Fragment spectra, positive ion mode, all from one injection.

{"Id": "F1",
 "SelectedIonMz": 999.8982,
 "peakList": {"59.0637": 3, "600.5047": 3, "601.5202": [8, "C39H69O4+"], "602.5306": [6, "C39H70O4+•"], "628.5231": 2, "685.6042": [10, "C44H79NO4+•"], "687.6188": [5, "C44H81NO4+•"], "700.6120": [8, "C44H80N2O4+•"], "700.6699": 3, "701.6407": 4, "702.6241": [2, "C44H82N2O4+•"], "702.6553": [7, "C46H86O4+•"], "982.8616": 10, "999.9042": [100, "precursor"]}}
Interpretation: Ion formula probably C63H119N2O6+. Another ion of the same compound would help confirm this. Estimated probability 0.54. Retention 669 s.

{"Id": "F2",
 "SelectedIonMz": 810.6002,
 "peakList": {"184.0727": [18, "C5H15NO4P+"], "751.5590": [2, "C44H80O7P+ loss of C2H5NO"], "793.5245": 2, "810.5987": [100, "precursor"]}}
Interpretation: Likely formula C46H84NO8P ([M+H]+, ion C46H85NO8P+). Likely class: Glycerophospholipids. Estimated probability 0.90. Retention 685 s.

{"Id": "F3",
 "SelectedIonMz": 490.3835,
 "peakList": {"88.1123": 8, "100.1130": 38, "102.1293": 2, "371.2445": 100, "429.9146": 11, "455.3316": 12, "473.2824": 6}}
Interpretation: Small ions: 100.1130 C6H14N+, 88.1123 C5H14N+. Retention 740 s.

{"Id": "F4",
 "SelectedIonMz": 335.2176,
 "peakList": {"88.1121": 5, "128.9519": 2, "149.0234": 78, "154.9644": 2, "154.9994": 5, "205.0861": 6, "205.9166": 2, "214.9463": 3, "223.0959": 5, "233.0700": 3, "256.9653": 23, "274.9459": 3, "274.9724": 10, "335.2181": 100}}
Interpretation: Ion formula probably C18H32NaO4+. The call may need more than this one scan. Retention 745 s.

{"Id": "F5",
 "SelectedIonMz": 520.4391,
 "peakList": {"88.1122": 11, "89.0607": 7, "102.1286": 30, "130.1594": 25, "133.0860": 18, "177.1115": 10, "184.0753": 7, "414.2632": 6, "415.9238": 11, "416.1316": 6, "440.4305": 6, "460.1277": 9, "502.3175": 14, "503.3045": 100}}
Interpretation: Small ions: 130.1594 C8H20N+, 102.1286 C6H16N+, 89.0607 C4H9O2+, 88.1122 C5H14N+. Retention 784 s.

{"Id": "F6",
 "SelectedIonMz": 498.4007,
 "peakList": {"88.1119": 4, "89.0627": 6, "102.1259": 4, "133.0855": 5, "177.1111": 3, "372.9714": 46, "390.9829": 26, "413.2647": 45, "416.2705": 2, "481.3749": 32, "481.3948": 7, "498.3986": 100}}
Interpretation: Precursor loses NH3 to 481.3749. Small ions: 88.1119 C5H14N+. Retention 809 s.

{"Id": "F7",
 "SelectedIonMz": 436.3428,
 "peakList": {"88.1129": [28, "C5H14N+"], "102.1280": [33, "C6H16N+"], "149.0231": [100, "C8H5O3+"], "167.0315": 14, "213.9309": 20, "221.0120": 14, "229.9274": 29, "271.9368": 18, "271.9771": 40, "289.9857": 54, "348.0305": 14, "391.2823": [32, "C24H39O4+ loss of C2H7N"], "419.3173": [89, "C26H43O4+ loss of NH3"], "436.3412": [97, "precursor"]}}
Interpretation: Ion formula probably C26H46NO4+. Likely class: Benzene and substituted derivatives. Estimated probability 0.84. Retention 817 s.
Possible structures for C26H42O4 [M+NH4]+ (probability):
- Diisononyl phthalate, CC(C)CCCCCCOC(=O)c1ccccc1C(=O)OCCCCCCC(C)C 0.28
- Dinonyl phthalate, CCCCCCCCCOC(=O)c1ccccc1C(=O)OCCCCCCCCC 0.09
- Octyl decyl phthalate, CCCCCCCCCCOC(=O)c1ccccc1C(=O)OCCCCCCCC 0.07
- 2-(15-methylheptadecoxycarbonyl)benzoic acid, CCC(C)CCCCCCCCCCCCCCOC(=O)c1ccccc1C(=O)O 0.03
- not listed 0.53

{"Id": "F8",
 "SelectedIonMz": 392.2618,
 "peakList": {"57.0723": 2, "71.0873": 3, "113.1322": 2, "121.0284": 2, "149.0231": [100, "C8H5O3+"], "150.0266": 50, "167.0337": [11, "C8H7O4+"], "168.0369": 5, "262.1514": 1, "271.9385": 4, "279.1583": 3, "280.1619": 6, "289.9499": 2}}
Interpretation: Ion formula probably C19H38NO7+. The call may need more than this one scan. Estimated probability 0.62. Retention 820 s.

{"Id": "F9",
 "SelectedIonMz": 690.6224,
 "peakList": {"147.1150": 2, "149.1307": 1, "184.0739": 2, "219.2149": 1, "259.2411": 2, "291.2267": 7, "365.2693": 4, "369.3510": [100, "C27H45+"], "575.4999": 11, "630.2744": 2, "673.5104": 33}}
Interpretation: A weak lead: CE 20:4, C47H76O2, [M+NH4]+. Estimated probability 0.66. Retention 826 s.

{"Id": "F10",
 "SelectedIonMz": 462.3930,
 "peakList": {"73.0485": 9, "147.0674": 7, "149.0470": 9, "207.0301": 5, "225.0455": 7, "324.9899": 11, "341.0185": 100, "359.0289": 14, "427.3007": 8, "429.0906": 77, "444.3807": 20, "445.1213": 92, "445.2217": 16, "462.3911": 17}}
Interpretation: Likely siloxane background ion. Estimated probability 0.95. Retention 842 s.

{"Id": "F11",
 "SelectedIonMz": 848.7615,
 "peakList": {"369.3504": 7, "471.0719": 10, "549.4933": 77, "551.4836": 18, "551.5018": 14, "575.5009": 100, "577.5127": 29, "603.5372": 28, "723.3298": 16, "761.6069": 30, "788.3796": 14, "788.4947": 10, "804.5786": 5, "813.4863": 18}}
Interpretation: Ion formula probably C53H102NO6+. Retention 877 s.

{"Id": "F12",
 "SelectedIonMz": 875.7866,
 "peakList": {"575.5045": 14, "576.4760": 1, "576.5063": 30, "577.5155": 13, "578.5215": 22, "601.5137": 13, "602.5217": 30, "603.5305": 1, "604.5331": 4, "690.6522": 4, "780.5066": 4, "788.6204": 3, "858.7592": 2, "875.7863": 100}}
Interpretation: Ion formula probably C55H104NO6+. What was isolated is the M+1 isotope of that ion. Retention 891 s.

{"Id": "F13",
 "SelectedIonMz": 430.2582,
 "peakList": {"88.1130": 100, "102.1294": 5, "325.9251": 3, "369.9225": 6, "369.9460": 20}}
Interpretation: Small ions: 88.1130 C5H14N+. Ranked ion formulas (unconfirmed): C25H36NO5+ (score 0.19, explains 48%). Retention 901 s.

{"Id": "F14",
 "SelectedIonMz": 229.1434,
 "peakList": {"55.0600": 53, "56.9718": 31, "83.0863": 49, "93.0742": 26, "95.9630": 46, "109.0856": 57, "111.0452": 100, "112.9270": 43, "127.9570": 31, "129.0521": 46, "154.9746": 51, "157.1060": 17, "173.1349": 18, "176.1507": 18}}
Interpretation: Precursor loses C6H10O4 to 83.0863. Small ions: 111.0452 C6H7O2+, 83.0863 C6H11+. Retention 1092 s.

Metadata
Species: Homo sapiens
Material: plasma
Clinical group: control
Title: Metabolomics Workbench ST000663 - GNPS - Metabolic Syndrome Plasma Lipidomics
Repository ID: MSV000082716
